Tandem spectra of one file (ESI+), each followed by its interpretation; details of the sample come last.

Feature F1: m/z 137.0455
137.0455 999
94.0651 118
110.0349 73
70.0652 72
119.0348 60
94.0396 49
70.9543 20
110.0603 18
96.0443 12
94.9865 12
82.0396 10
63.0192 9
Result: Ion C5H5N4O+, likely [M+H]+ of C5H4N4O; structure open. Elutes at 0.2 min.

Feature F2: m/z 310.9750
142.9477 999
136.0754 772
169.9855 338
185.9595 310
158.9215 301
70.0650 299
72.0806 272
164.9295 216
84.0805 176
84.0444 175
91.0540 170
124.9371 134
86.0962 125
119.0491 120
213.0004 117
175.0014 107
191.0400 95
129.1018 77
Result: By mass alone: 91.0540 C7H7+, 86.0962 C5H12N+, 84.0805 C5H10N+, 84.0444 C4H6NO+, 72.0806 C4H10N+, 70.0650 C4H8N+. Elutes at 0.4 min.

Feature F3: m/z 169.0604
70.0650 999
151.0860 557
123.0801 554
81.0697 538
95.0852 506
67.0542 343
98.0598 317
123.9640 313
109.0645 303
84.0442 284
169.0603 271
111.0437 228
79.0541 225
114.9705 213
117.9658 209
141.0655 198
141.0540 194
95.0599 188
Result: Best ion formula, uncertain: C7H9N2O3+. Possibly formed in the source. Elutes at 1.2 min.

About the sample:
Sample origin: Mus musculus
MS platform: Q Exactive
Sample: health: Chagas disease (infected); time: 12 days; material: stomach tissue; method: C8 reverse phase, positive ESI, Q Exactive Plus, ddMS2; stomach position: right
Study: Mice GIMap Stomach Positive
